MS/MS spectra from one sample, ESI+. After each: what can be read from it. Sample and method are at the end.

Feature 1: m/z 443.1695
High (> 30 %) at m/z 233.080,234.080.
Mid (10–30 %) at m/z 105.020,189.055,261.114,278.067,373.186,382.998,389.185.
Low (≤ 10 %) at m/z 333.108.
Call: Ion formula probably C22H28NaO8+. This scan alone may not settle the call. Retention time: 4.6 min.
Peak formulas, by exact mass: m/z 189.055 C11H9O3+; m/z 261.114 C15H17O4+

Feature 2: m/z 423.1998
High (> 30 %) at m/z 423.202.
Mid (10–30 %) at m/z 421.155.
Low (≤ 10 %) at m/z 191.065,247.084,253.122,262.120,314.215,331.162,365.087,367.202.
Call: Ion formula probably C20H32NaO8+. Another ion of the same compound would help confirm this. Retention time: 5.1 min.

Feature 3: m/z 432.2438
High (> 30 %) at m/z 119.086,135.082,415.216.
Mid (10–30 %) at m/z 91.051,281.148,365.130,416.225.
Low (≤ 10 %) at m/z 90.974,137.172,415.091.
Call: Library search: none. Formula: undetermined. Neutral losses: NH3 to 415.216. Small ions: 119.086 C9H11+. Retention time: 5.2 min.

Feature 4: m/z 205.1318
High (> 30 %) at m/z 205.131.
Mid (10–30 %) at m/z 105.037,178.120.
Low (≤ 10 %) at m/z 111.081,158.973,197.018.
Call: Ion formula C10H18N2NaO+; adduct and structure open. Another ion of the same compound would help confirm this. Retention time: 3.3 min.

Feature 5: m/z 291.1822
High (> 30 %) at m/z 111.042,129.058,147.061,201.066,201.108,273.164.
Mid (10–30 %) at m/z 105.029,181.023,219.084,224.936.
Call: Ion formula probably C14H27O6+. This scan alone may not settle the call. Some main peaks are unassigned, so the spectrum may be mixed. Retention time: 3.3 min.

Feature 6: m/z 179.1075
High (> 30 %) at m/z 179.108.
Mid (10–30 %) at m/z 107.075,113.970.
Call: Ion formula probably C11H15O2+. This scan alone may not settle the call. Retention time: 4.8 min.

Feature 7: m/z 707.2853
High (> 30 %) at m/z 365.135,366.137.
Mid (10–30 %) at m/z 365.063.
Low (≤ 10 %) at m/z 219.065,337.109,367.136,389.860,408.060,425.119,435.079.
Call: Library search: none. Formula: undetermined. Retention time: 4.7 min.

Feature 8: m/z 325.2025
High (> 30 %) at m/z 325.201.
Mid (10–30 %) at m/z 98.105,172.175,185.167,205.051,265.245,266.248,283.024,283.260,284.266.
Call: Ion formula probably C18H29O5+. This scan alone may not settle the call. Some main peaks are unassigned, so the spectrum may be mixed. Retention time: 4.9 min.

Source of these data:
Instrument: maXis
Run type: blank
Method: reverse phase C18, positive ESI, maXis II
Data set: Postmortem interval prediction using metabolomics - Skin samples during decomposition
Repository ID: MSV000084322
